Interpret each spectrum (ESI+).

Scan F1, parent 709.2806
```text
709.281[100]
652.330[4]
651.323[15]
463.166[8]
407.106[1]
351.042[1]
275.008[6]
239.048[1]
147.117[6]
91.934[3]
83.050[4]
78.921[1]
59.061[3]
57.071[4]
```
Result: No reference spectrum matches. No confident formula. Fragments with one fitting formula: 59.061 C2H7N2+, 57.071 C4H9+. tR 314 s.

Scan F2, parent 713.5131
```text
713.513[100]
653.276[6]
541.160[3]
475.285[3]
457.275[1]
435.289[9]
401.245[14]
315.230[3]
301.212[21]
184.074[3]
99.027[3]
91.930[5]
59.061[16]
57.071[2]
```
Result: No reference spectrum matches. No confident formula. Fragments with one fitting formula: 59.061 C2H7N2+, 57.071 C4H9+. tR 314 s.

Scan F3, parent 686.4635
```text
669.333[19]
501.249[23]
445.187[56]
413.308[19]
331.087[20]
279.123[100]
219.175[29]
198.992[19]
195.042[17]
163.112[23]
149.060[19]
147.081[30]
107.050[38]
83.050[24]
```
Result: Likely formula C40H60O8 ([M+NH4]+, ion C40H64NO8+). Likely class: Benzene and substituted derivatives. Confidence 0.83. tR 314 s.
Fragment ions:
- 83.050 C5H7O+
- 107.050 C7H7O+
- 147.081 C10H11O+
- 149.060 C9H9O2+
- 163.112 C11H15O+
- 219.175 C15H23O+
- 279.123 C15H19O5+
- 413.308 C27H41O3+
- 445.187 C24H29O8+
- 501.249 C28H37O8+ (C12H27N lost)
Chance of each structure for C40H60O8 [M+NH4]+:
- CC(C)(C)c1cc(CCC(=O)OCC2(COC(=O)CCc3cc(C(C)(C)C)c(O)c(C(C)(C)C)c3)COCOC2)cc(C(C)(C)C)c1O (in silico), p=15%
- CC(COC=O)(COC(=O)CCc1cc(C(C)(C)C)c(O)c(C(C)(C)C)c1)COC(=O)CCc1cc(C(C)(C)C)c(O)c(C(C)(C)C)c1, p=4%
- not listed, p=81%

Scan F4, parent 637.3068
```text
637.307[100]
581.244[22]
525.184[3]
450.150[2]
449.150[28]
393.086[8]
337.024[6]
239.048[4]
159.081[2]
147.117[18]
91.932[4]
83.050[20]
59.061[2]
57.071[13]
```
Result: Tentative composition C33H51O8P2+. Confidence 0.76. tR 314 s.
Fragment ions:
- 57.071 C4H9+
- 83.050 C5H7O+
- 147.117 C11H15+
- 159.081 C11H11O+
- 239.048 C11H12O4P+
- 393.086 C15H23O8P2+
- 449.150 C19H31O8P2+ (C14H20 lost)
- 525.184 C25H35O8P2+ (C8H16 lost)
- 581.244 C29H43O8P2+ (C4H8 lost)
- 637.307 C33H51O8P2+ precursor

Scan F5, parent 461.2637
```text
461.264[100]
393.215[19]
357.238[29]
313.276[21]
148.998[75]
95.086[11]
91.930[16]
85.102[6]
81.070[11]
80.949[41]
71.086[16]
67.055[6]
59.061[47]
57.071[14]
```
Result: Likely formula C21H43O7P ([M+Na]+, ion C21H43NaO7P+). tR 315 s.

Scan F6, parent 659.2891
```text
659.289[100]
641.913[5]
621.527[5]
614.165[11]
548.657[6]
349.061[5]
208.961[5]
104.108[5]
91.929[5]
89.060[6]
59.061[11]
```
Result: Tentative composition C33H50NaO8P2+. This ion alone may not settle the call. tR 315 s.

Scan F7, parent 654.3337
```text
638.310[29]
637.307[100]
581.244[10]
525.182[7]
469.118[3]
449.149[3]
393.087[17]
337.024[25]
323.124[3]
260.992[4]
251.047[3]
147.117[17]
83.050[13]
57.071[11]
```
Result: [M+NH4]+ of C33H50O8P2; best candidate, uncertain: CC(C)(C)c1ccc(OP2(=O)OCC3(CO2)COP(=O)(Oc2ccc(C(C)(C)C)cc2C(C)(C)C)OC3)c(C(C)(C)C)c1. Confidence 0.62. tR 315 s.
Fragment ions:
- 57.071 C4H9+
- 83.050 C5H7O+
- 147.117 C11H15+
- 260.992 C5H11O8P2+
- 393.087 C15H23O8P2+
- 525.182 C25H35O8P2+ (C8H19N lost)
- 581.244 C29H43O8P2+ (C4H11N lost)
- 637.307 C33H51O8P2+ (NH3 lost)
Chance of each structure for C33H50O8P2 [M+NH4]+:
- CC(C)(C)c1ccc(OP2(=O)OCC3(CO2)COP(=O)(Oc2ccc(C(C)(C)C)cc2C(C)(C)C)OC3)c(C(C)(C)C)c1, p=62%
- not listed, p=38%

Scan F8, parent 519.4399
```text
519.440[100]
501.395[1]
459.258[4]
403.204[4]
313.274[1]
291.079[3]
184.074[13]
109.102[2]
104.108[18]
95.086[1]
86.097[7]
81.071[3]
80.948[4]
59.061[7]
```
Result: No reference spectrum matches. No confident formula. Fragments with one fitting formula: 104.108 C5H14NO+, 95.086 C7H11+, 86.097 C5H12N+, 81.071 C6H9+, 59.061 C2H7N2+. Often a marker: 104.108 (choline); isomers are possible. tR 316 s.

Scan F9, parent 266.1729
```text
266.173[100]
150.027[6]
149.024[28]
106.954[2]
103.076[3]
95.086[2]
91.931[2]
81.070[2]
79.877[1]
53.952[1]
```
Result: Composition C13H25NNaO3+; not identified further. This ion alone may not settle the call. tR 316 s.

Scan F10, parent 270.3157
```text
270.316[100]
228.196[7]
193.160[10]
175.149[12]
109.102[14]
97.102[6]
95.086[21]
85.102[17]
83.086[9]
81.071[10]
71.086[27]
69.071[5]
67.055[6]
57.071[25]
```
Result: Composition C18H40N+; not identified further. tR 317 s.

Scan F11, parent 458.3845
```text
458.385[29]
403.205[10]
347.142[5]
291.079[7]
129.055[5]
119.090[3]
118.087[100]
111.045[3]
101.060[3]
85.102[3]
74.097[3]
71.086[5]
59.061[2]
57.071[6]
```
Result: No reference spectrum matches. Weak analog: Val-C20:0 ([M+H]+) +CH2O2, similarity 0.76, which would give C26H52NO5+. Formula candidates: C26H52NO5+, score 0.45. Fragments with one fitting formula: 118.087 C5H12NO2+, 71.086 C5H11+, 57.071 C4H9+. tR 320 s.

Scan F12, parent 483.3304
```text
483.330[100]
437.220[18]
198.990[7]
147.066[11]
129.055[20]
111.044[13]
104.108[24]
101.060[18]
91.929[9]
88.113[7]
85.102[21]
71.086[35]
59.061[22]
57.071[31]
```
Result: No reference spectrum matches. No confident formula. Fragments with one fitting formula: 104.108 C5H14NO+, 88.113 C5H14N+, 85.102 C6H13+, 71.086 C5H11+, 59.061 C2H7N2+, 57.071 C4H9+. Often a marker: 104.108 (choline); isomers are possible. tR 320 s.

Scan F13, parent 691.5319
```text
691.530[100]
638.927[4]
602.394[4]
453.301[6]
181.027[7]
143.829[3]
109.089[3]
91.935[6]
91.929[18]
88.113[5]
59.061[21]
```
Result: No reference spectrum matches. No confident formula. Fragments with one fitting formula: 88.113 C5H14N+, 59.061 C2H7N2+. tR 320 s.

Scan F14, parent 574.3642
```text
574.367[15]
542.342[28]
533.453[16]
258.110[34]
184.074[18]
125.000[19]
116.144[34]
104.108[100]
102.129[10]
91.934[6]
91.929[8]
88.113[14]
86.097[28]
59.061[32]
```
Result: Tentative composition C28H58KNO6P+. Confidence 0.68. tR 321 s.
Fragment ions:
- 86.097 C5H12N+
- 88.113 C5H14N+
- 102.129 C6H16N+
- 104.108 C5H14NO+
- 116.144 C7H18N+
- 542.342 C27H54KNO5P+ (CH4O lost)
- 574.367 C28H58KNO6P+ precursor

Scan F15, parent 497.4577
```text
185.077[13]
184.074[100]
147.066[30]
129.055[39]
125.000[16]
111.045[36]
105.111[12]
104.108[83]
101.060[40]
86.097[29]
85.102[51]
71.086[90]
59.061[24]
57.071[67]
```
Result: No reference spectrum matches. No confident formula. Fragments with one fitting formula: 104.108 C5H14NO+, 86.097 C5H12N+, 85.102 C6H13+, 71.086 C5H11+, 59.061 C2H7N2+, 57.071 C4H9+. Often a marker: 104.108 (choline); isomers are possible. tR 321 s.

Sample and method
Species: Homo sapiens
Mass spectrometer: Q-Exactive
Preparation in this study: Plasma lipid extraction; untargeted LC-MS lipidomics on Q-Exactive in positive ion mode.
Clinical group: normal control
Method: positive mode LC-MS, Q-Exactive
Material: plasma
Data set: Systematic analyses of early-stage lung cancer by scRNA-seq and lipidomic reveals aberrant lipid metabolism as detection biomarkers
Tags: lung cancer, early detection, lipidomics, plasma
